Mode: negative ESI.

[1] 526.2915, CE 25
329.2464:999[C22H33O2-] 285.2567:256[C21H33-] 526.2888:186[precursor] 329.2052:99 241.2156:79[C15H29O2-] 144.8829:66 466.2907:65 356.3990:62 244.7505:60 189.8619:56
-> Likely the lipid LPE 22:5 (C27H46NO7P, [M-H]-). Confidence 0.86. Observed at 118 s.

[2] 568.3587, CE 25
283.2628:999[C18H35O2-] 508.3378:831[C25H51NO7P-] 98.2690:392 229.9965:360[C8H7O6P-•] 142.7317:307 183.6725:297
-> Likely the lipid LPC 18:0 (C26H54NO7P, [M+HCOO]-). Confidence 0.72. Observed at 242 s.

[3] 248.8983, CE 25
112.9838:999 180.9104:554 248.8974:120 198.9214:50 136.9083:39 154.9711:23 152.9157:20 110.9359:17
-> Reads as inorganic or metal-containing ion. Confidence 0.80. The spectrum may be mixed. Observed at 252 s.

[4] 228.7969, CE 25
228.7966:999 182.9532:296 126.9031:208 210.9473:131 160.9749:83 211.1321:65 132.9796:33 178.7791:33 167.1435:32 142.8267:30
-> Reads as inorganic or metal-containing ion. Confidence 0.80. The spectrum may be mixed. Observed at 257 s.

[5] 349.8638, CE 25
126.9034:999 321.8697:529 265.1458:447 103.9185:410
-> Reads as inorganic or metal-containing ion. Confidence 0.65. Observed at 268 s.

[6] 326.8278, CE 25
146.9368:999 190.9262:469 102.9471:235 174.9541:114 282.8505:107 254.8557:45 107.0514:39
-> Reads as inorganic or metal-containing ion. Confidence 0.80. The spectrum may be mixed. Observed at 268 s.

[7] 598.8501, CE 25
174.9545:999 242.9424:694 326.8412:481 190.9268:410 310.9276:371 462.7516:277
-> Reads as inorganic or metal-containing ion. Confidence 0.80. Observed at 299 s.

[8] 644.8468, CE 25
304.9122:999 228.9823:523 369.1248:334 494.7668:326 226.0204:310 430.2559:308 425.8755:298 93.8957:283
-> Reads as inorganic or metal-containing ion. Confidence 0.65. Observed at 300 s.

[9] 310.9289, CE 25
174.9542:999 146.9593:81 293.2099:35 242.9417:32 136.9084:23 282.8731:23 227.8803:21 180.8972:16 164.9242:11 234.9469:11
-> Reads as inorganic or metal-containing ion. Confidence 0.80. Observed at 372 s.

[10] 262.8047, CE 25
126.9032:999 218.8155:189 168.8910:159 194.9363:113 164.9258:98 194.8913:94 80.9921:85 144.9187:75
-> Reads as inorganic or metal-containing ion. Confidence 0.80. Observed at 396 s.

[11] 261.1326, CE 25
187.0957:999[C9H15O4-] 261.1330:601[precursor] 125.0954:454[C8H13O-] 126.9035:164 214.9240:86 90.9316:43 90.1147:39 78.8939:38
-> Best ion formula, uncertain: C12H21O6-. This spectrum alone may not be enough to confirm it. Confidence 0.54. Observed at 434 s.

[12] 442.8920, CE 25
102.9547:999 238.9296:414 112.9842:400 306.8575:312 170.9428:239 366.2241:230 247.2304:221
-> Reads as inorganic or metal-containing ion. Confidence 0.80. Observed at 448 s.

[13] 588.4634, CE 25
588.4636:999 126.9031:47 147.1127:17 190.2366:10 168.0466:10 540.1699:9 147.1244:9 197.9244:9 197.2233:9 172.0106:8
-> No annotation. Observed at 450 s.

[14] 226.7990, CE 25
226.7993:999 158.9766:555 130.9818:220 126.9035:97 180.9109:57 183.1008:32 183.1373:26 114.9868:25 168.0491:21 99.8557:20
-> Reads as inorganic or metal-containing ion. Confidence 0.80. The spectrum may be mixed. Observed at 454 s.

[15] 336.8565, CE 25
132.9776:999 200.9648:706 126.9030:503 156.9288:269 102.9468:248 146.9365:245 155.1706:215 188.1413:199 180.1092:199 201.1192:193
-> Reads as inorganic or metal-containing ion. Confidence 0.80. Observed at 508 s.

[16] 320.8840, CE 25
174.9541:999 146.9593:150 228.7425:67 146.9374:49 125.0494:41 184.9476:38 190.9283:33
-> Reads as inorganic or metal-containing ion. Confidence 0.80. Observed at 508 s.

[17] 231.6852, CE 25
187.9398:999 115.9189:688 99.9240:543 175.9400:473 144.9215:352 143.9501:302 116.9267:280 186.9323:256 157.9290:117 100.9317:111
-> Reads as inorganic or metal-containing ion. Confidence 0.65. The spectrum may be mixed. Observed at 542 s.

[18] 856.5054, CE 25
327.2305:999[C22H31O2-] 788.5180:735[C45H75NO8P-] 281.2467:693[C18H33O2-] 283.2403:381[C21H31-] 478.2893:175 304.2343:77 140.0099:61 229.1941:57[C17H25-] 305.2379:48 856.5086:45[precursor]
-> Likely the lipid PE 40:7 (C45H76NO8P, [M-H+HCOONa]-). This ion alone may not settle the call. Confidence 0.84. Observed at 547 s.

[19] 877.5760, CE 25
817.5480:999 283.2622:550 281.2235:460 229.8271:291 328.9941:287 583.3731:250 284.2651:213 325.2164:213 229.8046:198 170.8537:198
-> Best ion formula, uncertain: C49H83NO10P-. What was isolated is the M+1 isotope of that ion. Observed at 552 s.

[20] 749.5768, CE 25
689.5560:999[C38H78N2O6P-] 168.0411:141[C4H11NO4P-] 78.9573:39 476.9705:13
-> Likely formula C39H81N2O6P ([M+HCOO]-, ion C40H82N2O8P-). Confidence 0.92. Observed at 558 s.

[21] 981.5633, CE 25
913.5739:999 241.0087:197 331.2618:174[C22H35O2-] 581.3056:129 419.2539:114 428.6714:107 569.9697:101
-> A weak lead: PI 40:4, C49H87O13P, [M-H+HCOONa]-. This ion alone may not settle the call. Confidence 0.68. Observed at 589 s.

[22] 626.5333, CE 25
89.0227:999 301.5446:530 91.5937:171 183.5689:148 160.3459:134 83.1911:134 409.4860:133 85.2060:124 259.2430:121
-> Best ion formula, uncertain: C37H72NO6-. Much of the strong signal is not assigned to this ion. Observed at 623 s.

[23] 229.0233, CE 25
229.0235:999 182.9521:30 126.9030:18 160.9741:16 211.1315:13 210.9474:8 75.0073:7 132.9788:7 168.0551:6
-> Reads as inorganic or metal-containing ion. Confidence 0.80. Observed at 645 s.

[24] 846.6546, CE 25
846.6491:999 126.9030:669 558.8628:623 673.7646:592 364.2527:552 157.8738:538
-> Best ion formula, uncertain: C47H93NO9P-. This ion alone may not settle the call. Much of the strong signal is not assigned to this ion. Observed at 835 s.

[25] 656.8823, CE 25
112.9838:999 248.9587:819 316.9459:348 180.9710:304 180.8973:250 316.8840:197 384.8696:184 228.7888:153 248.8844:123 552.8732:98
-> Reads as inorganic or metal-containing ion. Confidence 0.80. Observed at 839 s.

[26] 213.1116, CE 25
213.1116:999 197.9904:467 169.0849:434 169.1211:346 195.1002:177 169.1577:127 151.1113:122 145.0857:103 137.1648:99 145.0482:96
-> Precursor loses H2O to 195.1002, CO2 to 169.1211. The spectrum may be mixed. Observed at 1009 s.

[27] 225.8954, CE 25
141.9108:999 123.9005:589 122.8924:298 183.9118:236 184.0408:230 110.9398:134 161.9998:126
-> Reads as inorganic or metal-containing ion. Confidence 0.80. Observed at 1026 s.

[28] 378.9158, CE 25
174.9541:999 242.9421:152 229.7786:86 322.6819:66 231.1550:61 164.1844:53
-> Reads as inorganic or metal-containing ion. Confidence 0.65. The spectrum may be mixed. Observed at 1036 s.

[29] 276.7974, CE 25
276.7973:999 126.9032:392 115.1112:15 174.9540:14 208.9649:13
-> Reads as inorganic or metal-containing ion. Confidence 0.65. Observed at 1248 s.

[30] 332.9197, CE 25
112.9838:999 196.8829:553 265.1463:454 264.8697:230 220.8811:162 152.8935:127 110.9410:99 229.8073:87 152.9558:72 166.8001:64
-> Reads as inorganic or metal-containing ion. Confidence 0.65. Observed at 1252 s.

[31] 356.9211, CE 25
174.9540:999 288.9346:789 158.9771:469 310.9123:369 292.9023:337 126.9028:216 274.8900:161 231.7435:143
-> Reads as inorganic or metal-containing ion. Confidence 0.80. Observed at 1311 s.

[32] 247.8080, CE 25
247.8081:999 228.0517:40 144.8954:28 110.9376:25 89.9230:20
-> Reads as inorganic or metal-containing ion. Confidence 0.65. Observed at 1340 s.

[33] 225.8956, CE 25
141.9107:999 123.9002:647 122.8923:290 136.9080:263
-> Reads as inorganic or metal-containing ion. Confidence 0.80. Observed at 1340 s.

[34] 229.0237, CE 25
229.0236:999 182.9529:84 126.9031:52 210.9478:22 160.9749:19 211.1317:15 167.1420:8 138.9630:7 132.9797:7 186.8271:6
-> Reads as inorganic or metal-containing ion. Confidence 0.80. Observed at 1440 s.

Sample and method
Organism: Mus musculus
MS platform: Thermo Q Exactive Plus Orbitrap
Material: liver
Treatment: high-fat diet
Time: 16 weeks
Genotype: LBP overexpression knock-in (LBP KI/KI)
Method: negative mode, reversed phase C18
Run details: chromatography: Reversed phase; ACQUITY UPLC CSH C18 (100 x 2.1mm,1.7um)
Title: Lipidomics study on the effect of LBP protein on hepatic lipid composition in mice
